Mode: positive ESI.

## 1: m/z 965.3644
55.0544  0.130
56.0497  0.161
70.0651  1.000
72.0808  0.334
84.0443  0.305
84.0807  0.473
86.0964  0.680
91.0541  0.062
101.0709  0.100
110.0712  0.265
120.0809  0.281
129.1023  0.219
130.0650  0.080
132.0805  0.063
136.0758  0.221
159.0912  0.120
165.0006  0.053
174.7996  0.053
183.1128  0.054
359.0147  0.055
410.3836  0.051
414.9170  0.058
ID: By mass alone: 159.0912 C10H11N2+, 136.0758 C8H10NO+, 132.0805 C9H10N+, 130.0650 C9H8N+, 129.1023 C6H13N2O+, 120.0809 C8H10N+, 110.0712 C5H8N3+, 101.0709 C4H9N2O+, 91.0541 C7H7+, 86.0964 C5H12N+, 84.0807 C5H10N+, 84.0443 C4H6NO+, 72.0808 C4H10N+, 70.0651 C4H8N+, 56.0497 C3H6N+, 55.0544 C4H7+. Possible markers: 136.0758 (tyrosine immonium), 120.0809 (phenylalanine immonium), 110.0712 (histidine immonium). No confident formula. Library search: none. Observed at 5.1 min.

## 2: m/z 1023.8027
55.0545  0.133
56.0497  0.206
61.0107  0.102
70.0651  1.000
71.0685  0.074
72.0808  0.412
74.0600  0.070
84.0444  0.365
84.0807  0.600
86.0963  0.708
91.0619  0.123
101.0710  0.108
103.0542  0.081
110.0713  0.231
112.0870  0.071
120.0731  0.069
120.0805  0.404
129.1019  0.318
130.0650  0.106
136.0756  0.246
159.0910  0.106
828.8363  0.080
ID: By mass alone: 159.0910 C10H11N2+, 136.0756 C8H10NO+, 130.0650 C9H8N+, 129.1019 C6H13N2O+, 120.0805 C8H10N+, 112.0870 C5H10N3+, 110.0713 C5H8N3+, 103.0542 C8H7+, 101.0710 C4H9N2O+, 86.0963 C5H12N+, 84.0807 C5H10N+, 84.0444 C4H6NO+, 74.0600 C3H8NO+, 72.0808 C4H10N+, 70.0651 C4H8N+, 56.0497 C3H6N+, 55.0545 C4H7+. Possible markers: 136.0756 (tyrosine immonium), 120.0805 (phenylalanine immonium), 110.0713 (histidine immonium). No confident formula. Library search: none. Observed at 5.1 min.

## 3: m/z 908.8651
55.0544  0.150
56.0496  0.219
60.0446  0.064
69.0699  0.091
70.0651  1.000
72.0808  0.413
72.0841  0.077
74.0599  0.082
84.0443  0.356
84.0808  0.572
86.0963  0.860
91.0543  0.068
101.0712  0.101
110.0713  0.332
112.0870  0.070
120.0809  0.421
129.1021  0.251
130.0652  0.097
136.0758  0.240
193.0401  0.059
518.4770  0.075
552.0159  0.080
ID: By mass alone: 136.0758 C8H10NO+, 130.0652 C9H8N+, 129.1021 C6H13N2O+, 120.0809 C8H10N+, 112.0870 C5H10N3+, 110.0713 C5H8N3+, 101.0712 C4H9N2O+, 91.0543 C7H7+, 86.0963 C5H12N+, 84.0808 C5H10N+, 84.0443 C4H6NO+, 74.0599 C3H8NO+, 72.0808 C4H10N+, 70.0651 C4H8N+, 69.0699 C5H9+, 60.0446 C2H6NO+, 56.0496 C3H6N+, 55.0544 C4H7+. Possible markers: 136.0758 (tyrosine immonium), 120.0809 (phenylalanine immonium), 110.0713 (histidine immonium). No confident formula. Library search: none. Observed at 5.1 min.

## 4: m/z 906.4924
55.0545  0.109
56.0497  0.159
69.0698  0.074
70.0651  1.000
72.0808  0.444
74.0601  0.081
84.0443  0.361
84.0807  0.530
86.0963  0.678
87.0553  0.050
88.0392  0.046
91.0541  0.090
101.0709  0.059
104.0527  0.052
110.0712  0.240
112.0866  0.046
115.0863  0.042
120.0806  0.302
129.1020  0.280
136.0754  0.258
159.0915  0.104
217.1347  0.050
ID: By mass alone: 159.0915 C10H11N2+, 136.0754 C8H10NO+, 129.1020 C6H13N2O+, 120.0806 C8H10N+, 110.0712 C5H8N3+, 101.0709 C4H9N2O+, 91.0541 C7H7+, 87.0553 C3H7N2O+, 86.0963 C5H12N+, 84.0807 C5H10N+, 84.0443 C4H6NO+, 74.0601 C3H8NO+, 72.0808 C4H10N+, 70.0651 C4H8N+, 69.0698 C5H9+, 56.0497 C3H6N+, 55.0545 C4H7+. Possible markers: 136.0754 (tyrosine immonium), 120.0806 (phenylalanine immonium), 110.0712 (histidine immonium). No confident formula. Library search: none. Observed at 5.1 min.

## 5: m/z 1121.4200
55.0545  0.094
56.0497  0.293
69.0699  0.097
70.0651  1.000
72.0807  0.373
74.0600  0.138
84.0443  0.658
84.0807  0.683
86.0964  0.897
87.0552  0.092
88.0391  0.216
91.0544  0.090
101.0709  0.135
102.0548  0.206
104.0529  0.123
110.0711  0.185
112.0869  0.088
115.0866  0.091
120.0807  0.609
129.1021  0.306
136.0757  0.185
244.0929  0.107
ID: By mass alone: 136.0757 C8H10NO+, 129.1021 C6H13N2O+, 120.0807 C8H10N+, 115.0866 C5H11N2O+, 112.0869 C5H10N3+, 110.0711 C5H8N3+, 102.0548 C4H8NO2+, 101.0709 C4H9N2O+, 91.0544 C7H7+, 88.0391 C3H6NO2+, 87.0552 C3H7N2O+, 86.0964 C5H12N+, 84.0807 C5H10N+, 84.0443 C4H6NO+, 74.0600 C3H8NO+, 72.0807 C4H10N+, 70.0651 C4H8N+, 69.0699 C5H9+, 56.0497 C3H6N+, 55.0545 C4H7+. Possible markers: 136.0757 (tyrosine immonium), 120.0807 (phenylalanine immonium), 110.0711 (histidine immonium). No confident formula. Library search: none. Observed at 5.1 min.

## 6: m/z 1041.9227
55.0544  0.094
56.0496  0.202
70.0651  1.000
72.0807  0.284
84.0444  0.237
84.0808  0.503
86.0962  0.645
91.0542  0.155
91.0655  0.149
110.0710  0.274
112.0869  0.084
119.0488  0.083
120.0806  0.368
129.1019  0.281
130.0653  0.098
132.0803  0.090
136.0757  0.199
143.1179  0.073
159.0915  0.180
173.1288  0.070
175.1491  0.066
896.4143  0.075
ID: By mass alone: 173.1288 C8H17N2O2+, 159.0915 C10H11N2+, 143.1179 C7H15N2O+, 136.0757 C8H10NO+, 132.0803 C9H10N+, 130.0653 C9H8N+, 129.1019 C6H13N2O+, 120.0806 C8H10N+, 112.0869 C5H10N3+, 110.0710 C5H8N3+, 91.0542 C7H7+, 86.0962 C5H12N+, 84.0808 C5H10N+, 84.0444 C4H6NO+, 72.0807 C4H10N+, 70.0651 C4H8N+, 56.0496 C3H6N+, 55.0544 C4H7+. Possible markers: 159.0915 (tryptophan immonium), 136.0757 (tyrosine immonium), 120.0806 (phenylalanine immonium). No confident formula. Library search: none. Observed at 5.1 min.

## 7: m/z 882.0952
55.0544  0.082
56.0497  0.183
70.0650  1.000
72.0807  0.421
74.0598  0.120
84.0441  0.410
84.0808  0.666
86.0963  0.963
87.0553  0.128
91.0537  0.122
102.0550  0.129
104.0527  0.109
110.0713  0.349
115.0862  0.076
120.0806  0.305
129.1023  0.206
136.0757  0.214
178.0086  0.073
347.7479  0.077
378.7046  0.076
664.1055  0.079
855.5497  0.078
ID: By mass alone: 136.0757 C8H10NO+, 129.1023 C6H13N2O+, 120.0806 C8H10N+, 115.0862 C5H11N2O+, 110.0713 C5H8N3+, 102.0550 C4H8NO2+, 91.0537 C7H7+, 87.0553 C3H7N2O+, 86.0963 C5H12N+, 84.0808 C5H10N+, 84.0441 C4H6NO+, 74.0598 C3H8NO+, 72.0807 C4H10N+, 70.0650 C4H8N+, 56.0497 C3H6N+, 55.0544 C4H7+. Possible markers: 136.0757 (tyrosine immonium), 120.0806 (phenylalanine immonium), 110.0713 (histidine immonium). No confident formula. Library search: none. Observed at 5.2 min.

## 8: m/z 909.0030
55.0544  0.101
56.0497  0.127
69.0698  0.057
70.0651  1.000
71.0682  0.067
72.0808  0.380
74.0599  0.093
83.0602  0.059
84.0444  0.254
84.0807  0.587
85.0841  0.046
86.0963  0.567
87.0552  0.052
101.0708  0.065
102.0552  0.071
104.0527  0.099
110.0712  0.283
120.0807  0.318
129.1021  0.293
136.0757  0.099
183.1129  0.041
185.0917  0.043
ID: By mass alone: 136.0757 C8H10NO+, 129.1021 C6H13N2O+, 120.0807 C8H10N+, 110.0712 C5H8N3+, 102.0552 C4H8NO2+, 101.0708 C4H9N2O+, 87.0552 C3H7N2O+, 86.0963 C5H12N+, 84.0807 C5H10N+, 84.0444 C4H6NO+, 83.0602 C4H7N2+, 74.0599 C3H8NO+, 72.0808 C4H10N+, 70.0651 C4H8N+, 69.0698 C5H9+, 56.0497 C3H6N+, 55.0544 C4H7+. Possible markers: 120.0807 (phenylalanine immonium), 110.0712 (histidine immonium), 86.0963 (leucine or isoleucine immonium). No confident formula. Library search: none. Observed at 5.2 min.

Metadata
Species: Mus musculus
Acquired on: Q Exactive
Study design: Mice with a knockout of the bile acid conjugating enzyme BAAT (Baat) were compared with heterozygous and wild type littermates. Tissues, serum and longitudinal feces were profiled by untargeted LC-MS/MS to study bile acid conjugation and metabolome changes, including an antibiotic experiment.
Run details: genotype: wild type; extract: 70% methanol; material: cecum
Project: BAAT knockout mouse metabolome
Accession: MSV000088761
